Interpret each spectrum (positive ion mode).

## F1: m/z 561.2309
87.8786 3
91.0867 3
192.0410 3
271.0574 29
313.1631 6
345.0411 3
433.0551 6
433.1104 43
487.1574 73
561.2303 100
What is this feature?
C27H38NaO11+; most likely C27H38O11 as [M+Na]+. No structure assigned. RT 7.2 min.
Annotated peaks: 271.0574 C13H12NaO5+ | 313.1631 C14H26NaO6+ | 433.1104 C19H22NaO10+ | 487.1574 C23H28NaO10+ (C4H10O lost) | 561.2303 precursor

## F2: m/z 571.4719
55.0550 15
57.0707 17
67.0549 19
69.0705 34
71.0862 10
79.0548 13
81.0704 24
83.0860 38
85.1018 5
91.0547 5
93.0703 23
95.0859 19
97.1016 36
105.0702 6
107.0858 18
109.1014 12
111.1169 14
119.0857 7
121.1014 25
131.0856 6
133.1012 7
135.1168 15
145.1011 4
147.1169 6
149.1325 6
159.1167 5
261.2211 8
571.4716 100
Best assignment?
Tentative composition C37H63O4+. RT 7.4 min.
Annotated peaks: 55.0550 C4H7+ | 57.0707 C4H9+ | 67.0549 C5H7+ | 69.0705 C5H9+ | 71.0862 C5H11+ | 79.0548 C6H7+ | 81.0704 C6H9+ | 83.0860 C6H11+ | 85.1018 C6H13+ | 91.0547 C7H7+ | 93.0703 C7H9+ | 95.0859 C7H11+ | 97.1016 C7H13+ | 105.0702 C8H9+ | 107.0858 C8H11+ | 109.1014 C8H13+ | 111.1169 C8H15+ | 119.0857 C9H11+ | 121.1014 C9H13+ | 131.0856 C10H11+ | 133.1012 C10H13+ | 135.1168 C10H15+ | 145.1011 C11H13+ | 147.1169 C11H15+ | 149.1325 C11H17+ | 159.1167 C12H15+ | 261.2211 C18H29O+ | 571.4716 precursor

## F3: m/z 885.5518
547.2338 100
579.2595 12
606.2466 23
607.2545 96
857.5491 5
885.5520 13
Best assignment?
[M+H]+ of C55H72N4O6; a weak lead is Pheophytin-b, C=Cc1c(C)c2cc3nc(c4c5[nH]c(cc6nc(cc1[nH]2)C(C=O)=C6CC)c(C)c5C(=O)C4C(=O)OC)C(CCC(=O)OCC=C(C)CCCC(C)CCCC(C)CCCC(C)C)C3C or something close to it. Class: Tetrapyrroles and derivatives. RT 7.3 min.
Structure candidates for C55H72N4O6 [M+H]+, most likely first: 0.67 Pheophytin-b, C=Cc1c(C)c2cc3nc(c4c5[nH]c(cc6nc(cc1[nH]2)C(C=O)=C6CC)c(C)c5C(=O)C4C(=O)OC)C(CCC(=O)OCC=C(C)CCCC(C)CCCC(C)CCCC(C)C)C3C | 0.33 not listed
Annotated peaks: 547.2338 C33H31N4O4+ | 579.2595 C34H35N4O5+ | 606.2466 C35H34N4O6+• | 607.2545 C35H35N4O6+ | 885.5520 precursor

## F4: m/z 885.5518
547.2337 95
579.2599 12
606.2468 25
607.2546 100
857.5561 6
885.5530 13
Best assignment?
[M+H]+ of C55H72N4O6; a weak lead is Pheophytin-b, C=Cc1c(C)c2cc3nc(c4c5[nH]c(cc6nc(cc1[nH]2)C(C=O)=C6CC)c(C)c5C(=O)C4C(=O)OC)C(CCC(=O)OCC=C(C)CCCC(C)CCCC(C)CCCC(C)C)C3C or something close to it. Class: Tetrapyrroles and derivatives. RT 7.4 min.
Structure candidates for C55H72N4O6 [M+H]+, most likely first: 0.67 Pheophytin-b, C=Cc1c(C)c2cc3nc(c4c5[nH]c(cc6nc(cc1[nH]2)C(C=O)=C6CC)c(C)c5C(=O)C4C(=O)OC)C(CCC(=O)OCC=C(C)CCCC(C)CCCC(C)CCCC(C)C)C3C | 0.33 not listed
Annotated peaks: 547.2337 C33H31N4O4+ | 579.2599 C34H35N4O5+ | 606.2468 C35H34N4O6+• | 607.2546 C35H35N4O6+ | 857.5561 C54H73N4O5+ (CO lost) | 885.5530 precursor

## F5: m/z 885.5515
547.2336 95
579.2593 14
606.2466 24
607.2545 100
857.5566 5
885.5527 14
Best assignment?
[M+H]+ of C55H72N4O6; a weak lead is Pheophytin-b, C=Cc1c(C)c2cc3nc(c4c5[nH]c(cc6nc(cc1[nH]2)C(C=O)=C6CC)c(C)c5C(=O)C4C(=O)OC)C(CCC(=O)OCC=C(C)CCCC(C)CCCC(C)CCCC(C)C)C3C or something close to it. Class: Tetrapyrroles and derivatives. RT 7.4 min.
Structure candidates for C55H72N4O6 [M+H]+, most likely first: 0.67 Pheophytin-b, C=Cc1c(C)c2cc3nc(c4c5[nH]c(cc6nc(cc1[nH]2)C(C=O)=C6CC)c(C)c5C(=O)C4C(=O)OC)C(CCC(=O)OCC=C(C)CCCC(C)CCCC(C)CCCC(C)C)C3C | 0.33 not listed
Annotated peaks: 547.2336 C33H31N4O4+ | 579.2593 C34H35N4O5+ | 606.2466 C35H34N4O6+• | 607.2545 C35H35N4O6+ | 857.5566 C54H73N4O5+ (CO lost) | 885.5527 precursor

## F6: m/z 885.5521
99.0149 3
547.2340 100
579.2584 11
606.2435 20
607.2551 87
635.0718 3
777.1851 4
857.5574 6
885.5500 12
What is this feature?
[M+H]+ of C55H72N4O6; a weak lead is Pheophytin-b, C=Cc1c(C)c2cc3nc(c4c5[nH]c(cc6nc(cc1[nH]2)C(C=O)=C6CC)c(C)c5C(=O)C4C(=O)OC)C(CCC(=O)OCC=C(C)CCCC(C)CCCC(C)CCCC(C)C)C3C or something close to it. Class: Tetrapyrroles and derivatives. RT 7.2 min.
Structure candidates for C55H72N4O6 [M+H]+, most likely first: 0.66 Pheophytin-b, C=Cc1c(C)c2cc3nc(c4c5[nH]c(cc6nc(cc1[nH]2)C(C=O)=C6CC)c(C)c5C(=O)C4C(=O)OC)C(CCC(=O)OCC=C(C)CCCC(C)CCCC(C)CCCC(C)C)C3C | 0.34 not listed
Annotated peaks: 547.2340 C33H31N4O4+ | 579.2584 C34H35N4O5+ | 607.2551 C35H35N4O6+ | 857.5574 C54H73N4O5+ (CO lost) | 885.5500 precursor

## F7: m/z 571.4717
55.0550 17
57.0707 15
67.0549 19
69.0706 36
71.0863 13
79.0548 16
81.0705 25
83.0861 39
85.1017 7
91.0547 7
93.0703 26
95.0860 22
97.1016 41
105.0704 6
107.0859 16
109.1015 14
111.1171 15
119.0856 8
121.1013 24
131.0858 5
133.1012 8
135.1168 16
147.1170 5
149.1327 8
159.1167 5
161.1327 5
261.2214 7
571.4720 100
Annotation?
Tentative composition C37H63O4+. RT 7.4 min.
Annotated peaks: 55.0550 C4H7+ | 57.0707 C4H9+ | 67.0549 C5H7+ | 69.0706 C5H9+ | 71.0863 C5H11+ | 79.0548 C6H7+ | 81.0705 C6H9+ | 83.0861 C6H11+ | 85.1017 C6H13+ | 91.0547 C7H7+ | 93.0703 C7H9+ | 95.0860 C7H11+ | 97.1016 C7H13+ | 105.0704 C8H9+ | 107.0859 C8H11+ | 109.1015 C8H13+ | 111.1171 C8H15+ | 119.0856 C9H11+ | 121.1013 C9H13+ | 131.0858 C10H11+ | 133.1012 C10H13+ | 135.1168 C10H15+ | 147.1170 C11H15+ | 149.1327 C11H17+ | 159.1167 C12H15+ | 161.1327 C12H17+ | 261.2214 C18H29O+ | 571.4720 precursor

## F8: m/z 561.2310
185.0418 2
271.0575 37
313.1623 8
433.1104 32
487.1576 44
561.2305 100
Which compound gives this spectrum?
C27H38NaO11+; most likely C27H38O11 as [M+Na]+. No structure assigned. RT 7.2 min.
Annotated peaks: 185.0418 C6H10NaO5+ | 271.0575 C13H12NaO5+ | 313.1623 C14H26NaO6+ | 433.1104 C19H22NaO10+ | 487.1576 C23H28NaO10+ (C4H10O lost) | 561.2305 precursor

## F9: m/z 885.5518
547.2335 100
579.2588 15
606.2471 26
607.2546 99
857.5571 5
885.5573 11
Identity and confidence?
[M+H]+ of C55H72N4O6; a weak lead is Pheophytin-b, C=Cc1c(C)c2cc3nc(c4c5[nH]c(cc6nc(cc1[nH]2)C(C=O)=C6CC)c(C)c5C(=O)C4C(=O)OC)C(CCC(=O)OCC=C(C)CCCC(C)CCCC(C)CCCC(C)C)C3C or something close to it. Class: Tetrapyrroles and derivatives. RT 7.4 min.
Structure candidates for C55H72N4O6 [M+H]+, most likely first: 0.67 Pheophytin-b, C=Cc1c(C)c2cc3nc(c4c5[nH]c(cc6nc(cc1[nH]2)C(C=O)=C6CC)c(C)c5C(=O)C4C(=O)OC)C(CCC(=O)OCC=C(C)CCCC(C)CCCC(C)CCCC(C)C)C3C | 0.33 not listed
Annotated peaks: 547.2335 C33H31N4O4+ | 579.2588 C34H35N4O5+ | 606.2471 C35H34N4O6+• | 607.2546 C35H35N4O6+ | 857.5571 C54H73N4O5+ (CO lost) | 885.5573 precursor

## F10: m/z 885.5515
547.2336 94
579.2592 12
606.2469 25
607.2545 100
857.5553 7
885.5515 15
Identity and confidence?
[M+H]+ of C55H72N4O6; a weak lead is Pheophytin-b, C=Cc1c(C)c2cc3nc(c4c5[nH]c(cc6nc(cc1[nH]2)C(C=O)=C6CC)c(C)c5C(=O)C4C(=O)OC)C(CCC(=O)OCC=C(C)CCCC(C)CCCC(C)CCCC(C)C)C3C or something close to it. Class: Tetrapyrroles and derivatives. RT 7.4 min.
Structure candidates for C55H72N4O6 [M+H]+, most likely first: 0.67 Pheophytin-b, C=Cc1c(C)c2cc3nc(c4c5[nH]c(cc6nc(cc1[nH]2)C(C=O)=C6CC)c(C)c5C(=O)C4C(=O)OC)C(CCC(=O)OCC=C(C)CCCC(C)CCCC(C)CCCC(C)C)C3C | 0.33 not listed
Annotated peaks: 547.2336 C33H31N4O4+ | 579.2592 C34H35N4O5+ | 606.2469 C35H34N4O6+• | 607.2545 C35H35N4O6+ | 857.5553 C54H73N4O5+ (CO lost) | 885.5515 precursor

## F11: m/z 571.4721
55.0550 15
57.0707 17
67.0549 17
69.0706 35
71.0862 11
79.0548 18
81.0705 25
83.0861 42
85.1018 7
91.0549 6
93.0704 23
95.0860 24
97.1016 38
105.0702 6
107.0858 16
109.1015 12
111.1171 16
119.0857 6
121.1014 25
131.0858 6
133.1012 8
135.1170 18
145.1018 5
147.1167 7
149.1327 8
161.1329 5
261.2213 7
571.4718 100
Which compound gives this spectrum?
Tentative composition C37H63O4+. RT 7.3 min.
Annotated peaks: 55.0550 C4H7+ | 57.0707 C4H9+ | 67.0549 C5H7+ | 69.0706 C5H9+ | 71.0862 C5H11+ | 79.0548 C6H7+ | 81.0705 C6H9+ | 83.0861 C6H11+ | 85.1018 C6H13+ | 91.0549 C7H7+ | 93.0704 C7H9+ | 95.0860 C7H11+ | 97.1016 C7H13+ | 105.0702 C8H9+ | 107.0858 C8H11+ | 109.1015 C8H13+ | 111.1171 C8H15+ | 119.0857 C9H11+ | 121.1014 C9H13+ | 131.0858 C10H11+ | 133.1012 C10H13+ | 135.1170 C10H15+ | 145.1018 C11H13+ | 147.1167 C11H15+ | 149.1327 C11H17+ | 161.1329 C12H17+ | 261.2213 C18H29O+ | 571.4718 precursor

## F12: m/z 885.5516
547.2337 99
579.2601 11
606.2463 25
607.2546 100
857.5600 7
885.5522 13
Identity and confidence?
[M+H]+ of C55H72N4O6; a weak lead is Pheophytin-b, C=Cc1c(C)c2cc3nc(c4c5[nH]c(cc6nc(cc1[nH]2)C(C=O)=C6CC)c(C)c5C(=O)C4C(=O)OC)C(CCC(=O)OCC=C(C)CCCC(C)CCCC(C)CCCC(C)C)C3C or something close to it. Class: Tetrapyrroles and derivatives. RT 7.3 min.
Structure candidates for C55H72N4O6 [M+H]+, most likely first: 0.67 Pheophytin-b, C=Cc1c(C)c2cc3nc(c4c5[nH]c(cc6nc(cc1[nH]2)C(C=O)=C6CC)c(C)c5C(=O)C4C(=O)OC)C(CCC(=O)OCC=C(C)CCCC(C)CCCC(C)CCCC(C)C)C3C | 0.33 not listed
Annotated peaks: 547.2337 C33H31N4O4+ | 579.2601 C34H35N4O5+ | 606.2463 C35H34N4O6+• | 607.2546 C35H35N4O6+ | 857.5600 C54H73N4O5+ (CO lost) | 885.5522 precursor

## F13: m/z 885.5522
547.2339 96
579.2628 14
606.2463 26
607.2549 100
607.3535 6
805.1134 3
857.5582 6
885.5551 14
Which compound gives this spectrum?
[M+H]+ of C55H72N4O6; a weak lead is Pheophytin-b, C=Cc1c(C)c2cc3nc(c4c5[nH]c(cc6nc(cc1[nH]2)C(C=O)=C6CC)c(C)c5C(=O)C4C(=O)OC)C(CCC(=O)OCC=C(C)CCCC(C)CCCC(C)CCCC(C)C)C3C or something close to it. Class: Tetrapyrroles and derivatives. RT 7.3 min.
Structure candidates for C55H72N4O6 [M+H]+, most likely first: 0.66 Pheophytin-b, C=Cc1c(C)c2cc3nc(c4c5[nH]c(cc6nc(cc1[nH]2)C(C=O)=C6CC)c(C)c5C(=O)C4C(=O)OC)C(CCC(=O)OCC=C(C)CCCC(C)CCCC(C)CCCC(C)C)C3C | 0.34 not listed
Annotated peaks: 547.2339 C33H31N4O4+ | 579.2628 C34H35N4O5+ | 606.2463 C35H34N4O6+• | 607.2549 C35H35N4O6+ | 607.3535 C39H47N2O4+ | 857.5582 C54H73N4O5+ (CO lost) | 885.5551 precursor

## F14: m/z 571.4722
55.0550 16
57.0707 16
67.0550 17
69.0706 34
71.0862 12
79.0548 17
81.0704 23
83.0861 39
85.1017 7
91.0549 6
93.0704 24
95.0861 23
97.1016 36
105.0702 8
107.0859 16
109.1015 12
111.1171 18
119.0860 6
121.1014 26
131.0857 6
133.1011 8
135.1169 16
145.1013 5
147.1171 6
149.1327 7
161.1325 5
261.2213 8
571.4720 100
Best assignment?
Tentative composition C37H63O4+. RT 7.3 min.
Annotated peaks: 55.0550 C4H7+ | 57.0707 C4H9+ | 67.0550 C5H7+ | 69.0706 C5H9+ | 71.0862 C5H11+ | 79.0548 C6H7+ | 81.0704 C6H9+ | 83.0861 C6H11+ | 85.1017 C6H13+ | 91.0549 C7H7+ | 93.0704 C7H9+ | 95.0861 C7H11+ | 97.1016 C7H13+ | 105.0702 C8H9+ | 107.0859 C8H11+ | 109.1015 C8H13+ | 111.1171 C8H15+ | 119.0860 C9H11+ | 121.1014 C9H13+ | 131.0857 C10H11+ | 133.1011 C10H13+ | 135.1169 C10H15+ | 145.1013 C11H13+ | 147.1171 C11H15+ | 149.1327 C11H17+ | 161.1325 C12H17+ | 261.2213 C18H29O+ | 571.4720 precursor

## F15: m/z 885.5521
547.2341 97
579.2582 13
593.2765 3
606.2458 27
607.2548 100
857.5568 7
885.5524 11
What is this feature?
[M+H]+ of C55H72N4O6; a weak lead is Pheophytin-b, C=Cc1c(C)c2cc3nc(c4c5[nH]c(cc6nc(cc1[nH]2)C(C=O)=C6CC)c(C)c5C(=O)C4C(=O)OC)C(CCC(=O)OCC=C(C)CCCC(C)CCCC(C)CCCC(C)C)C3C or something close to it. Class: Tetrapyrroles and derivatives. RT 7.3 min.
Structure candidates for C55H72N4O6 [M+H]+, most likely first: 0.67 Pheophytin-b, C=Cc1c(C)c2cc3nc(c4c5[nH]c(cc6nc(cc1[nH]2)C(C=O)=C6CC)c(C)c5C(=O)C4C(=O)OC)C(CCC(=O)OCC=C(C)CCCC(C)CCCC(C)CCCC(C)C)C3C | 0.33 not listed
Annotated peaks: 547.2341 C33H31N4O4+ | 579.2582 C34H35N4O5+ | 606.2458 C35H34N4O6+• | 607.2548 C35H35N4O6+ | 857.5568 C54H73N4O5+ (CO lost) | 885.5524 precursor

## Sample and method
Source: Aloe camperi
MS platform: Orbitrap Fusion
Material: leaf
Setting: botanical garden, adult live plants
Project: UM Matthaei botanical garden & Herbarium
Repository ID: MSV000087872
